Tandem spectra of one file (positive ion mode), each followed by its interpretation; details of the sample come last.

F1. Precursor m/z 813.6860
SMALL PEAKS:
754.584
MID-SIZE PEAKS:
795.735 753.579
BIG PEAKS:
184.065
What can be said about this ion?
Likely the lipid SM 42:2;O2 (C47H93N2O6P, [M+H]+). A better scan would help confirm this. Confidence 0.84. Retention time: 23.0 min.

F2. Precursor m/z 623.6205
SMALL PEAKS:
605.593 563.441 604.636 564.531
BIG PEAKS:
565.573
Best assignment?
Likely inorganic or metal-containing ion. A better scan would help confirm this. Confidence 0.78. Retention time: 22.8 min.

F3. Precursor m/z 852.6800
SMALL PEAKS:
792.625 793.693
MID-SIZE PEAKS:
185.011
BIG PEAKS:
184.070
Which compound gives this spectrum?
Ion formula probably C50H93NO7P+. The selected precursor is its M+2 isotope peak. Retention time: 22.9 min.

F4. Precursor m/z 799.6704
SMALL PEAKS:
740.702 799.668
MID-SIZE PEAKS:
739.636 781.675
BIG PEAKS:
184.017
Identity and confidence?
Likely the lipid SM 41:2;O2 (C46H91N2O6P, [M+H]+). A better scan would help confirm this. Confidence 0.83. Retention time: 23.1 min.
Annotated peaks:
  799.668 = C46H92N2O6P+ (precursor)
  739.636 = C45H88O5P+ loss of CH4N2O
  184.017 = C7H7NO3P+

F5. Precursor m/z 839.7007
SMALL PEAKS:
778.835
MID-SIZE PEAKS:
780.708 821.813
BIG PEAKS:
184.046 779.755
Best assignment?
Ion formula C49H96N2O6P+; adduct and structure open. A better scan would help confirm this. Some main peaks are unassigned, so the spectrum may be mixed. Retention time: 23.3 min.

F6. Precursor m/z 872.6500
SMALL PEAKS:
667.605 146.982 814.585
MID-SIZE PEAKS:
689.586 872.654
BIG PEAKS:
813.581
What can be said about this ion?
C50H92NNaO7P+; most likely C50H92NO7P as [M+Na]+. No structure assigned. Class: Glycerophospholipids. Confidence 0.97. Retention time: 22.9 min.
Annotated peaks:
  872.654 = C50H92NNaO7P+ (precursor)
  813.581 = C47H83NaO7P+ loss of C3H9N
  667.605 = C45H79O3+
  146.982 = C2H5NaO4P+

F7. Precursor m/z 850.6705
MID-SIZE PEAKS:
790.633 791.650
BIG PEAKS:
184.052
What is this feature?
Likely the lipid PC O-42:5 (C50H92NO7P, [M+H]+). A better scan would help confirm this. Confidence 0.75. Retention time: 23.1 min.

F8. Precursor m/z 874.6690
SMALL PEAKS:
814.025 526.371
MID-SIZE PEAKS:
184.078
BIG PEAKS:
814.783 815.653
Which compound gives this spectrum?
Ion formula probably C52H93NO7P+. A better scan would help confirm this. Some main peaks are unassigned, so the spectrum may be mixed. Retention time: 22.9 min.

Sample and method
Organism or sample type: Homo sapiens
Instrument: LTQ Velos ETD
Run details: material: blood plasma; clinical group: reference population, no known metabolic disease; method: LC-MS/MS lipidomics positive mode
Project: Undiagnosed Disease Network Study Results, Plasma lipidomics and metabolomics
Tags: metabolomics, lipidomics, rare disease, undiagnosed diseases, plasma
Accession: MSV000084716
